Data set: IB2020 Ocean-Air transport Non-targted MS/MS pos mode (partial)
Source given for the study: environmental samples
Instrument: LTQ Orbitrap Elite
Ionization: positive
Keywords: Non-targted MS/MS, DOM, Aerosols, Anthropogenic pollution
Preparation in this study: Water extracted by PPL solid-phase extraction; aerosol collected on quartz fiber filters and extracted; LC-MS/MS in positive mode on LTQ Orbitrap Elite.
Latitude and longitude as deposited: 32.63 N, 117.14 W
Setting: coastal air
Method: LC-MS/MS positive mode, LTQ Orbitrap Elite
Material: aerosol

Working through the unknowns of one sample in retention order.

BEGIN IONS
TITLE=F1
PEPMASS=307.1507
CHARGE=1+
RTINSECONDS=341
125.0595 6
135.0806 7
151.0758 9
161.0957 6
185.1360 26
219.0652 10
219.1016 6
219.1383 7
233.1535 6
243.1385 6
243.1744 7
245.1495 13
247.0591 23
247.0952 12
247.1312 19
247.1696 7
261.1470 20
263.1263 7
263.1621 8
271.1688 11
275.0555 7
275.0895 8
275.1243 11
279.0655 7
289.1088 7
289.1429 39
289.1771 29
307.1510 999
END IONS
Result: Best ion formula, uncertain: C15H24NaO5+. The call may need more than this one scan.

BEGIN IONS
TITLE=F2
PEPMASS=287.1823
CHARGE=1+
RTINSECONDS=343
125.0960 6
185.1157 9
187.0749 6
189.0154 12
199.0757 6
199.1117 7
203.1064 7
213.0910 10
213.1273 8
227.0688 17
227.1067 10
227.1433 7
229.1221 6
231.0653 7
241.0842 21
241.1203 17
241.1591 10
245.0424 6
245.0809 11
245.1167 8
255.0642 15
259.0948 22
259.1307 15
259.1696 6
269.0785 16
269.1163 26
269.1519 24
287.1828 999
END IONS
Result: Best ion formula, uncertain: C13H28NaO5+. Another ion of the same compound would help confirm this.

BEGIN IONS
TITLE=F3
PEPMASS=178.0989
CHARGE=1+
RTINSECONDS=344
55.0547 8 C4H7+
69.0331 7 C4H5O+
81.0695 7 C6H9+
83.0851 75 C6H11+
86.0596 17 C4H8NO+
91.0538 36
97.1007 143 C7H13+
100.0753 17 C5H10NO+
100.1116 18 C6H14N+
107.0852 21
119.0851 54
124.1118 6 C8H14N+
125.0957 113
136.0753 7
142.1223 65 C8H16NO+
164.0702 26
178.0988 999 C8H17ClNO+ precursor
END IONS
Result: [M+H]+ of C8H16ClNO; best candidate, uncertain: 8-chlorooctanamide, NC(=O)CCCCCCCCl. Confidence 0.62.
Ranked candidates for C8H16ClNO [M+H]+: 8-chlorooctanamide, NC(=O)CCCCCCCCl 0.62; none of these 0.38

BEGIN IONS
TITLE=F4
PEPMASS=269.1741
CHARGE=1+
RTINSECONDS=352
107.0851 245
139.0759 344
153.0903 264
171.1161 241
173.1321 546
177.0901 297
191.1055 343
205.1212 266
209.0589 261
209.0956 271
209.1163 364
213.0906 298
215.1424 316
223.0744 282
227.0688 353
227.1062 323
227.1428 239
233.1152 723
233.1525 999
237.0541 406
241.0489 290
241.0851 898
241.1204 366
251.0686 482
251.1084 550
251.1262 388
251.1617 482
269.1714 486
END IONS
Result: Ion formula C15H25O4+; adduct and structure open. A better scan would help confirm this.

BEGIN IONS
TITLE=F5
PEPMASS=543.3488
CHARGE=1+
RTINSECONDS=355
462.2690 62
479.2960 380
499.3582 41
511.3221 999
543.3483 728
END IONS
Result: Precursor loses CH4O to 511.3221.

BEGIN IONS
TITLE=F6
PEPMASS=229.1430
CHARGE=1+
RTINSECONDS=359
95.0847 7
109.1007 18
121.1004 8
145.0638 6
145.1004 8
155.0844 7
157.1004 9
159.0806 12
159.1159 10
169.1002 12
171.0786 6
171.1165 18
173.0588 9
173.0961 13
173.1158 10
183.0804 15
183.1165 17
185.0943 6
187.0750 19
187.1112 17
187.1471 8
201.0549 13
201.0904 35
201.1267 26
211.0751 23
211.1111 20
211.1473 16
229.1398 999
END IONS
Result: By mass alone: 121.1004 C9H13+, 109.1007 C8H13+, 95.0847 C7H11+.

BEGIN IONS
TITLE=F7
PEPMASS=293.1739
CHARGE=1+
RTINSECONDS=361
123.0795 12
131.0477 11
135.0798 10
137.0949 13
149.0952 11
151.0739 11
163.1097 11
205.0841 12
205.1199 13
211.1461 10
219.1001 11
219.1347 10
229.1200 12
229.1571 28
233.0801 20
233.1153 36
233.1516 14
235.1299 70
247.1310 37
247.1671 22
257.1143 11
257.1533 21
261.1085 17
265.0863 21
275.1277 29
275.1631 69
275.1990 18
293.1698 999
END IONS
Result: Precursor loses H2O to 275.1631, 2 H2O to 257.1533, C2H6O to 247.1310, CH2O2 + H2O to 229.1571. By mass alone: 149.0952 C10H13O+, 135.0798 C9H11O+.

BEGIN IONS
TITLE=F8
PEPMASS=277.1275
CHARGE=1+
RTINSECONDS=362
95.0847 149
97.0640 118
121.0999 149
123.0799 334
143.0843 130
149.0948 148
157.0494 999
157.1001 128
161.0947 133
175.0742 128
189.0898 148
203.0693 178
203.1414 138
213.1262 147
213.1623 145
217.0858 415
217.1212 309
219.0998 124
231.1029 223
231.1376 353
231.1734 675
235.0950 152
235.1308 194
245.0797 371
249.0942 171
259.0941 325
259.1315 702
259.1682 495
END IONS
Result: Best ion formula, uncertain: C12H21O7+. A better scan would help confirm this.

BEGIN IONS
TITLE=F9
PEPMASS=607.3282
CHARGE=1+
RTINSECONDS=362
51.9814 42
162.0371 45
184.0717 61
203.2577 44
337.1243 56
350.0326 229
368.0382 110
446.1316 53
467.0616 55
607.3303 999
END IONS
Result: Best ion formula, uncertain: C27H52NaO13+. Another ion of the same compound would help confirm this.

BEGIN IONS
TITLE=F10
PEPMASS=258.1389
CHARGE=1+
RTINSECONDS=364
156.0875 349 C5H10N5O+
184.0646 551 C6H10N5S+
202.0751 999 C6H12N5OS+
212.1508 42 C9H18N5O+
214.0412 54
238.0398 44
240.1038 43
240.1267 425 C10H18N5S+
242.0356 49
243.1153 50
258.1388 929 C10H20N5OS+ precursor
END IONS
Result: [M+H]+ of C10H19N5OS; a weak lead is Terbutrynesulfoxide, CCNc1nc(NC(C)(C)C)nc(S(C)=O)n1 or something close to it. Confidence 0.61.
Ranked candidates for C10H19N5OS [M+H]+: Terbutrynesulfoxide, CCNc1nc(NC(C)(C)C)nc(S(C)=O)n1 0.44; none of these 0.56

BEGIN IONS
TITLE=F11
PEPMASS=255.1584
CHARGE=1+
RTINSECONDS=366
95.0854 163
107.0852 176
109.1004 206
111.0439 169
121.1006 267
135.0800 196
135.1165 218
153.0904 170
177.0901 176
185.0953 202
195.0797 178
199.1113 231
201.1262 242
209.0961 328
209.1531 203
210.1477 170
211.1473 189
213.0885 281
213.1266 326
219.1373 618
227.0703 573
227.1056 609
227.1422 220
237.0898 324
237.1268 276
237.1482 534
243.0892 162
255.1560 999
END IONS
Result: Ion C14H23O4+, likely [M+H]+ of C14H22O4; structure open.

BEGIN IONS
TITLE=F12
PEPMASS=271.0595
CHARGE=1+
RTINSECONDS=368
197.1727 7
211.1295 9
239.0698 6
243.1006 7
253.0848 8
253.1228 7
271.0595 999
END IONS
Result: Best ion formula, uncertain: C15H11O5+. Possibly formed in the source.

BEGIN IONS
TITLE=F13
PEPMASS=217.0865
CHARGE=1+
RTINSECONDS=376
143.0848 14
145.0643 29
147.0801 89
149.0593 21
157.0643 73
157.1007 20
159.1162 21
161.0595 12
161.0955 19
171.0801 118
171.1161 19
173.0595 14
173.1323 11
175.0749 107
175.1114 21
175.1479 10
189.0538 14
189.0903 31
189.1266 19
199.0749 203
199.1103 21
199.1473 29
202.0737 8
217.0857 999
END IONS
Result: Precursor loses H2O to 199.0749, C2H2O to 175.0749, CH2O2 to 171.0801, C2H4O2 to 157.0643. By mass alone: 157.1007 C12H13+, 143.0848 C11H11+.

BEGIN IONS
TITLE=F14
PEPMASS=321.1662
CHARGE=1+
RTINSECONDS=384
107.0852 7 C8H11+
109.0641 7 C7H9O+
109.1006 9 C8H13+
113.0593 8 C6H9O2+
139.0743 7 C8H11O2+
141.0540 7 C7H9O3+
163.1102 6
169.0850 9 C9H13O3+
231.1375 8 C15H19O2+
233.1519 8 C15H21O2+
243.1372 7 C16H19O2+
257.1523 9
257.1893 10
259.1672 8
261.1104 11
261.1468 18 C16H21O3+
263.1245 8 C13H20NaO4+
263.1616 9 C14H24NaO3+
275.1626 22
275.2001 13
277.1400 7 C14H22NaO4+
285.1862 16
289.1404 21 C15H22NaO4+
293.0797 11
293.1169 6
303.1572 31
303.1937 25
321.1658 999 C16H26NaO5+ precursor
END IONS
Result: Ion C16H26NaO5+, likely [M+Na]+ of C16H26O5; structure open. Confidence 0.88.

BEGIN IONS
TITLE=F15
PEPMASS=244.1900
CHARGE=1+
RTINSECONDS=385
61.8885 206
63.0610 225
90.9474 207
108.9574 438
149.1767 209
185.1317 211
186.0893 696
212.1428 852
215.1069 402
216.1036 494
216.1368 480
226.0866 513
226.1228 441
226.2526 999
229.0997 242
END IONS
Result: Best ion formula, uncertain: C13H26NO3+. A better scan would help confirm this.

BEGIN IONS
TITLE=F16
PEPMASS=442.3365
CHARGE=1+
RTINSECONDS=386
59.0465 80
59.0495 496 C3H7O+
99.0798 43 C6H11O+
115.0748 64 C6H11O2+
117.0905 999 C6H13O2+
175.1323 250 C9H19O3+
233.1740 71 C12H25O4+
END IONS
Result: [M+NH4]+ of C21H44O8; best candidate, uncertain: PPG (7), CC(O)COC(C)COC(C)COC(C)COC(C)COC(C)COC(C)CO. Likely class: Organooxygen compounds. Confidence 0.50.
Ranked candidates for C21H44O8 [M+NH4]+: PPG (7), CC(O)COC(C)COC(C)COC(C)COC(C)COC(C)COC(C)CO 0.50; CC(O)COCC(C)OCC(C)OCC(C)OCC(C)OCC(C)OCC(C)O 0.06; none of these 0.44

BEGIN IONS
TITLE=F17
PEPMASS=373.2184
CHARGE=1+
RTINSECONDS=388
187.0936 112 C7H16NaO4+
341.1922 12 C16H30NaO6+
373.2187 999 C17H34NaO7+ precursor
END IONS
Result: Best ion formula, uncertain: C17H34NaO7+. Confidence 0.81.

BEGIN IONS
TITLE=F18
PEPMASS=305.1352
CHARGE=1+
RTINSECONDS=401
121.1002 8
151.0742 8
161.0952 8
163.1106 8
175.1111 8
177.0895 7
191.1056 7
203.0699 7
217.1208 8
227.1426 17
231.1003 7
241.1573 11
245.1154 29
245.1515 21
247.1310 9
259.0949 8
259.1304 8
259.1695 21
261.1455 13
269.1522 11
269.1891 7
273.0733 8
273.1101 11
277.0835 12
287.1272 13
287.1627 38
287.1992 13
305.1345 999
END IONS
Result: Ion C15H22NaO5+, likely [M+Na]+ of C15H22O5; structure open.

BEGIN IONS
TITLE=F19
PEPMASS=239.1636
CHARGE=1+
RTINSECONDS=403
89.0599 120
95.0856 121 C7H11+
99.0442 113 C5H7O2+
109.0648 130 C7H9O+
109.1013 141 C8H13+
119.0855 133 C9H11+
123.0800 415 C8H11O+
133.1008 188 C10H13+
135.1171 112 C10H15+
137.0956 218 C9H13O+
149.0962 114 C10H13O+
151.1122 124 C10H15O+
161.0964 138 C11H13O+
165.0912 136 C10H13O2+
175.1474 273 C13H19+
179.1068 146 C11H15O2+
179.1420 218 C12H19O+
193.1225 126 C12H17O2+
193.1587 213 C13H21O+
197.0962 161
197.1313 153
203.1429 259 C14H19O+
211.0747 365
211.1112 200
211.1695 113 C13H23O2+
221.1171 282
221.1335 129
221.1524 999 C14H21O2+
END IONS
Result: Ion C14H23O3+, likely [M+H]+ of C14H22O3; structure open. Confidence 0.79.
